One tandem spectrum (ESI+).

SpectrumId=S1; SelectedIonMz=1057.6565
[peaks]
[55.0545,12%] "C4H7+"
[56.0498,20%] "C3H6N+"
[60.0446,10%] "C2H6NO+"
[61.0108,4%]
[69.0699,7%] "C5H9+"
[70.0652,68%] "C4H8N+"
[72.0808,45%] "C4H10N+"
[74.0600,13%] "C3H8NO+"
[75.0553,6%] "C2H7N2O+"
[83.0603,16%] "C4H7N2+"
[84.0444,43%] "C4H6NO+"
[84.0807,91%] "C5H10N+"
[85.0839,5%]
[86.0964,81%] "C5H12N+"
[87.0553,4%] "C3H7N2O+"
[87.0997,5%]
[93.0448,9%] "C5H5N2+"
[95.0605,4%] "C5H7N2+"
[101.0709,11%] "C4H9N2O+"
[102.0550,4%] "C4H8NO2+"
[104.0528,6%]
[110.0713,100%] "C5H8N3+"
[111.0748,5%]
[120.0808,5%]
[129.0658,5%] "C5H9N2O2+"
[129.1022,46%]
[130.0500,6%] "C5H8NO3+"
[143.1178,7%] "C7H15N2O+"
[145.0610,4%] "C5H9N2O3+"
[169.1337,4%] "C9H17N2O+"
[173.1283,5%] "C8H17N2O2+"
[186.0874,6%] "C7H12N3O3+"
[197.1285,4%] "C10H17N2O2+"
C48H89N12O14+; most likely C24H44N6O7 as [2M+H]+. No structure assigned. This ion alone may not settle the call. Estimated probability 0.70. Elutes at 252 s.

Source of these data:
Organism or sample type: Mus musculus
Mass spectrometer: Q Exactive
Preparation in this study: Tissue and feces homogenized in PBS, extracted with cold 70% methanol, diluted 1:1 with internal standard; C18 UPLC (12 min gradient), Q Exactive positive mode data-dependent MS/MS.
Genotype: Baat knockout
Extract: 70% methanol
Material: liver
Study: BAAT knockout mouse metabolome
Keywords: Mouse, bile acid, BAAT
